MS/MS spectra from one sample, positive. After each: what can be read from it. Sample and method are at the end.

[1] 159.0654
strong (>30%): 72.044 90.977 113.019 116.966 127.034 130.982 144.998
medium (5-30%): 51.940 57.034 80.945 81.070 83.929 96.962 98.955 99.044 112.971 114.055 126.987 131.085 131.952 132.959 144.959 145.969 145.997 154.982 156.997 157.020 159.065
No annotation. Observed at 9.0 min.

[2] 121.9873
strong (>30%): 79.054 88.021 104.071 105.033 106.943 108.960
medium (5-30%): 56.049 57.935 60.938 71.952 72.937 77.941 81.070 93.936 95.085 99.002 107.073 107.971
No annotation. Observed at 8.9 min.

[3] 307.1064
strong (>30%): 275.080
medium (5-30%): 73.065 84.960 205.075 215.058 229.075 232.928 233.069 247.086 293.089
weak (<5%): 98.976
Losses from the precursor: CH4O to 275.080. Observed at 9.0 min.

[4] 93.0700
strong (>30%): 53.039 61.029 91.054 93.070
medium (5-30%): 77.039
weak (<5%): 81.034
Tentative composition C7H9+. Observed at 8.9 min.

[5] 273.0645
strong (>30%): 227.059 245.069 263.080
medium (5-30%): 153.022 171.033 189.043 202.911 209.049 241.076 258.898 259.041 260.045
Losses from the precursor: CO to 245.069, CH2O2 to 227.059, CH2O2 + H2O to 209.049. Observed at 9.0 min.

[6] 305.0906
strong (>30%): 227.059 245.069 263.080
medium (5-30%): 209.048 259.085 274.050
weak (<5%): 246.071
Reads as metal adduct ion. Confidence 0.54. Observed at 9.0 min.

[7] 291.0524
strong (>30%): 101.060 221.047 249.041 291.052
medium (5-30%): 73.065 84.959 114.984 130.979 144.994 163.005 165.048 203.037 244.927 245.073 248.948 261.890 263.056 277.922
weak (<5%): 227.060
Losses from the precursor: CO to 263.056, C2H2O to 249.041, C6H10O4 to 144.994. Observed at 9.0 min.

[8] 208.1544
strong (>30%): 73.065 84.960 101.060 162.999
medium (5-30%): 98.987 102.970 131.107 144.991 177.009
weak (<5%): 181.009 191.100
Ion C9H22NO4+, likely [M+NH4]+ of C9H18O4; structure open. Some main peaks are unassigned, so the spectrum may be mixed. Observed at 8.9 min.

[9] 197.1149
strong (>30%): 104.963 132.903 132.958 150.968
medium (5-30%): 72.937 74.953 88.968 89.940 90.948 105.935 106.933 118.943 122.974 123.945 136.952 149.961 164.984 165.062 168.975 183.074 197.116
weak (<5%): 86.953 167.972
Reads as inorganic or metal-containing ion. Confidence 0.80. Observed at 8.9 min.

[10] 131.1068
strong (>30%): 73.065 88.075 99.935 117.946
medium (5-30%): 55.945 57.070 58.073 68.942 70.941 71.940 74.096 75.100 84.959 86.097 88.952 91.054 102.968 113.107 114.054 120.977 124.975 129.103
Unknown. Observed at 8.9 min.

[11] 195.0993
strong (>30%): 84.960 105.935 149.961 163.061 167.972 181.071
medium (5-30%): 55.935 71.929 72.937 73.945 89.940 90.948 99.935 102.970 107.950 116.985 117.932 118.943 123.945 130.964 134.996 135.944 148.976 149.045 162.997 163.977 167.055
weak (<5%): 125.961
Reads as inorganic or metal-containing ion. Confidence 0.80. Observed at 9.0 min.

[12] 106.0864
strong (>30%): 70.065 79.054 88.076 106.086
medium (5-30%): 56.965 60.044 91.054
[M+H]+ of C4H11NO2; best candidate, uncertain: Diethanolamine, OCCNCCO. Likely class: Organonitrogen compounds. Confidence 0.56. Observed at 9.0 min.
Peak assignments: 106.086 = C4H12NO2+ precursor; 88.076 = C4H10NO+ (loss of H2O); 70.065 = C4H8N+ (loss of 2 H2O); 60.044 = C2H6NO+ (loss of C2H6O)
Candidates for C4H11NO2 [M+H]+, with the chance of each: 0.56 Diethanolamine, OCCNCCO; 0.44 none of these

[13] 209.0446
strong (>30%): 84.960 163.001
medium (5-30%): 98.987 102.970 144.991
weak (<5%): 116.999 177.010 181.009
Probably not a sample metabolite as such: calcium adduct ion, CaC5H12N3O2Na+. Confidence 0.66. Observed at 9.0 min.

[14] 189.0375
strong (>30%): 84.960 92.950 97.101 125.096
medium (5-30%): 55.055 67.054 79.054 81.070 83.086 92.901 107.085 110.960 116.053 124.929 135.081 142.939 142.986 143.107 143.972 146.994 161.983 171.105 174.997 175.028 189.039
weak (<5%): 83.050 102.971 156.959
Unknown. Observed at 9.0 min.

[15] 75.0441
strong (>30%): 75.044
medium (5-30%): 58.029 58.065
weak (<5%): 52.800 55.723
Ion C3H7O2+, likely [M+H]+ of C3H6O2; structure open. Observed at 9.0 min.

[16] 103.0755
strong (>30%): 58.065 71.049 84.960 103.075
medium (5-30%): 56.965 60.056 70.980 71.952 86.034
Ion C5H11O2+, likely [M+H]+ of C5H10O2; structure open. Observed at 8.9 min.

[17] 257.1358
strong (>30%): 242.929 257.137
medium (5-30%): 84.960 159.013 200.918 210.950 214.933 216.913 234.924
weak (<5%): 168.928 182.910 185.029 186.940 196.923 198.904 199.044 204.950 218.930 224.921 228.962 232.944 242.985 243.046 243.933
Reads as inorganic or metal-containing ion. Confidence 0.80. Observed at 8.9 min.

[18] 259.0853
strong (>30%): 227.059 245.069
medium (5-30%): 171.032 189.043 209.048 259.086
Reads as metal adduct ion. Confidence 0.89. Observed at 9.0 min.

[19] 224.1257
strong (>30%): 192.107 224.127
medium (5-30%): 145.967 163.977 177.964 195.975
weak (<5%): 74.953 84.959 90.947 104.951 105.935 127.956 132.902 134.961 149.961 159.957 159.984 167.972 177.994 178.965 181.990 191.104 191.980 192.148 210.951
Ion formula C10H19NNaO3+; adduct and structure open. Another ion of the same compound would help confirm this. Observed at 9.0 min.

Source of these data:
Species: Mus musculus
MS platform: Q Exactive HF
Study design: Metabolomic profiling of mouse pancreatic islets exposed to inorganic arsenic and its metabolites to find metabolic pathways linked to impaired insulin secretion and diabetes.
Run details: material: pancreatic islets
Title: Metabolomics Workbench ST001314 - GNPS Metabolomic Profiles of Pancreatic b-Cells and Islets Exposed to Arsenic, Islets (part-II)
